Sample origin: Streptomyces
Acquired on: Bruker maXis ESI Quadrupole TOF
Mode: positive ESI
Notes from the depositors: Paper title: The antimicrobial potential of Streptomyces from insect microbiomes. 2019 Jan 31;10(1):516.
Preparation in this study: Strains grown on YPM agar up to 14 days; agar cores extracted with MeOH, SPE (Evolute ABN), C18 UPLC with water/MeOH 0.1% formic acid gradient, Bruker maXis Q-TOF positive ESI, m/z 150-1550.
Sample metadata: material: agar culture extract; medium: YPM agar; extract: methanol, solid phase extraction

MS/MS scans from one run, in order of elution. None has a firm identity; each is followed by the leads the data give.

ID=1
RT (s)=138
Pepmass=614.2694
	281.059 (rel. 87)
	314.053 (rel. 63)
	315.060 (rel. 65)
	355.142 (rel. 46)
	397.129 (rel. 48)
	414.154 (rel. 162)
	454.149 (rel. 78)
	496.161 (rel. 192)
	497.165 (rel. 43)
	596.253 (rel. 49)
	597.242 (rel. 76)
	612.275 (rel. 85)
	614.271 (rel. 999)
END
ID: Mass differences fit NH3 to 597.242. Formula candidates: C31H40N3O10+ (score 0.38, explains 85%). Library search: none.

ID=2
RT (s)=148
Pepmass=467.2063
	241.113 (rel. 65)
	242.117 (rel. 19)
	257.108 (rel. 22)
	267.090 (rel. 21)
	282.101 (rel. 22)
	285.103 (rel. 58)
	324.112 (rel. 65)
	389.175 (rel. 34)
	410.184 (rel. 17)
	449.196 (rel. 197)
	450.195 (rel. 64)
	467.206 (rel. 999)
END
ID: Mass differences fit H2O to 449.196. Formula candidates: C28H27N4O3+ (score 0.38, explains 89%). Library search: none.

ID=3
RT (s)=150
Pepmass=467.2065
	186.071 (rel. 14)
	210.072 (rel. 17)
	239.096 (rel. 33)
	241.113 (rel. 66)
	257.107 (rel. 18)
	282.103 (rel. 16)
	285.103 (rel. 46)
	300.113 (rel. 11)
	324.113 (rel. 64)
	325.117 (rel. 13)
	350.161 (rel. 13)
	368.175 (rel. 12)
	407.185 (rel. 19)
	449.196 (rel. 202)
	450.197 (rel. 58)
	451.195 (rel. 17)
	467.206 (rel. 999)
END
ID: Mass differences fit H2O to 449.196. Formula candidates: C25H28FN4O4+ (score 0.20, explains 91%). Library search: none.

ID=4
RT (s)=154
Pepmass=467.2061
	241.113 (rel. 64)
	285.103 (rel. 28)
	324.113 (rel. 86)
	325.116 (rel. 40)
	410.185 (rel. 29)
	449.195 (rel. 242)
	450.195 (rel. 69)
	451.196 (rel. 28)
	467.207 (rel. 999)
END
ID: Mass differences fit H2O to 449.195. Formula candidates: C25H28FN4O4+ (score 0.16, explains 87%). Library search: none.

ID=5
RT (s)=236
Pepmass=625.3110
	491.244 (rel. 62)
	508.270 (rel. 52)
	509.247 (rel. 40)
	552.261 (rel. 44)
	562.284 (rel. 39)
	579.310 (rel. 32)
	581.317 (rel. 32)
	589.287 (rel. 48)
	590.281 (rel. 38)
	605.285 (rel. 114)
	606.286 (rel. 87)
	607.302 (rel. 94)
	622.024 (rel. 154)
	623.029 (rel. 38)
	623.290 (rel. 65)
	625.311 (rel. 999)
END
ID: Mass differences fit H2O to 607.302, H2O + NH3 to 590.281, CH2O2 to 579.310. No confident formula. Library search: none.

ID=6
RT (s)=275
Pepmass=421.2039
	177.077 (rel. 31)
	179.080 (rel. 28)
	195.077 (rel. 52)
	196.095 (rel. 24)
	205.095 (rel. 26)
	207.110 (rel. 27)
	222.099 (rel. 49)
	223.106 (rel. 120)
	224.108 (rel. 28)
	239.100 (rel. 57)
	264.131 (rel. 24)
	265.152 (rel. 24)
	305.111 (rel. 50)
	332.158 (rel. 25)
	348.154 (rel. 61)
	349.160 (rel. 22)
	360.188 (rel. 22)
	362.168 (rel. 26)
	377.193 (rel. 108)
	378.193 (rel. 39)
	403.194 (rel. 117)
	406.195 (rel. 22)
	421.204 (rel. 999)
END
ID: Mass differences fit H2O to 403.194. Formula candidates: C18H30N4NaO6+ (score 0.14, explains 100%). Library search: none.

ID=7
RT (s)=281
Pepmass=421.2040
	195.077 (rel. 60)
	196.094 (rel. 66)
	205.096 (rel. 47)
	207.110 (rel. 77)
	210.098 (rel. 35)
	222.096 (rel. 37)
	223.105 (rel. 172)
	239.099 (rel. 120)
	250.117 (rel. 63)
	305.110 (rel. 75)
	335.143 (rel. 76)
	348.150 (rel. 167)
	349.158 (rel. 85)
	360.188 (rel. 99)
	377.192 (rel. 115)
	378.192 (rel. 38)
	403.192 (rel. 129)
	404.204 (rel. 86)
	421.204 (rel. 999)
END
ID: Formula candidates: C18H30N4NaO6+ (score 0.15, explains 100%). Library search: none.

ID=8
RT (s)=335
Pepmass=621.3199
	223.107 (rel. 11)
	239.100 (rel. 17)
	240.085 (rel. 18)
	339.200 (rel. 15)
	340.186 (rel. 21)
	405.209 (rel. 143)
	406.213 (rel. 18)
	421.206 (rel. 22)
	422.192 (rel. 15)
	439.215 (rel. 24)
	440.199 (rel. 24)
	441.203 (rel. 12)
	505.226 (rel. 26)
	603.309 (rel. 20) C27H44N6NaO8+ loss of H2O
	621.320 (rel. 999) precursor
END
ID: C27H46N6NaO9+; most likely C27H46N6O9 as [M+Na]+. No structure assigned. Likely class: Macrolactams. A better scan would help confirm this. Estimated probability 0.76.
Candidates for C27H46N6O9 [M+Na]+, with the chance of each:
O=C1C=CC(=O)N(O)CCCCCNC(=O)CCC(=O)N(O)CCCCCNC(=O)CCC(=O)N(O)CCCCCN1 (in silico) 0.13
something else 0.87

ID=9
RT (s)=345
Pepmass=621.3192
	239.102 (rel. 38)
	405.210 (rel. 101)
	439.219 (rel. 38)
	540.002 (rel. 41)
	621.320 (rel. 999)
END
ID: C27H46N6NaO9+; most likely C27H46N6O9 as [M+Na]+. No structure assigned. A better scan would help confirm this. Estimated probability 0.76.
Candidates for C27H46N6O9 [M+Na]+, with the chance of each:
O=C1C=CC(=O)N(O)CCCCCNC(=O)CCC(=O)N(O)CCCCCNC(=O)CCC(=O)N(O)CCCCCN1 (in silico) 0.13
something else 0.87

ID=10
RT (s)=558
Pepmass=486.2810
	411.250 (rel. 166) C24H36NaO4+ loss of C2H5NO2
	412.249 (rel. 34)
	468.271 (rel. 74) C26H39NNaO5+ loss of H2O
	484.304 (rel. 70)
	486.281 (rel. 999) precursor
END
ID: Tentative composition C26H41NNaO6+. Estimated probability 0.64.
Candidates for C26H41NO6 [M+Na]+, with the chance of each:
CC(CCC(=O)NCC(=O)O)C1CCC2C3C(O)CC4CC(O)CCC4(C)C3CC(=O)C12C (in silico) 0.09
7-oxo-glycodeoxycholate, CC(CCC(=O)NCC(=O)O)C1CCC2C3C(=O)CC4CC(O)CCC4(C)C3CC(O)C12C 0.07
something else 0.84

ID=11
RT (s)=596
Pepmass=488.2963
	413.265 (rel. 120) C24H38NaO4+ loss of C2H5NO2
	414.268 (rel. 44)
	452.278 (rel. 13)
	470.287 (rel. 158) C26H41NNaO5+ loss of H2O
	471.291 (rel. 34)
	488.297 (rel. 999) precursor
END
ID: Likely glycocholic acid, CC(CCC(=O)NCC(=O)O)C1CCC2C3C(O)CC4CC(O)CCC4(C)C3CC(O)C12C or a close isomer (C26H43NO6, [M+Na]+). Estimated probability 0.81.
Candidates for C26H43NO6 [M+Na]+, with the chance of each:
glycocholic acid, CC(CCC(=O)NCC(=O)O)C1CCC2C3C(O)CC4CC(O)CCC4(C)C3CC(O)C12C 0.39
CC(CCC(=O)NCC(=O)O)C1CCC2C3CC(O)C4CC(O)CCC4(C)C3CC(O)C12C 0.11
CC(CCC(=O)NCC(=O)O)C1CCC2C3(O)CCC4CC(O)CCC4(C)C3CC(O)C12C 0.05
something else 0.45

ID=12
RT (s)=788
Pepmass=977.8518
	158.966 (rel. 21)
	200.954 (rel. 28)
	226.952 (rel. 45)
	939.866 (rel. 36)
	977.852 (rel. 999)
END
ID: Reads as siloxane background ion. A better scan would help confirm this. Estimated probability 0.93.

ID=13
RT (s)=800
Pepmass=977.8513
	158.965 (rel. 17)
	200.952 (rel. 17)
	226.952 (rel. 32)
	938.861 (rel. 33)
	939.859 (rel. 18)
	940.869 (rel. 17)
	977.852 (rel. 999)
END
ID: Reads as siloxane background ion. A better scan would help confirm this. Estimated probability 0.93.

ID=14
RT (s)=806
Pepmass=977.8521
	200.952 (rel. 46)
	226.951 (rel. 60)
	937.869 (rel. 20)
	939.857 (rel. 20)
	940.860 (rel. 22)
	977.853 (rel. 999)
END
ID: Reads as siloxane background ion. A better scan would help confirm this. Estimated probability 0.93.

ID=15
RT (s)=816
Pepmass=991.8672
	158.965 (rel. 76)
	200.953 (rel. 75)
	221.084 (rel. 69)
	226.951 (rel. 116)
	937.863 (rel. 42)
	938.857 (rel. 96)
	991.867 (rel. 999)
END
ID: Reads as siloxane background ion. A better scan would help confirm this. Estimated probability 0.93.
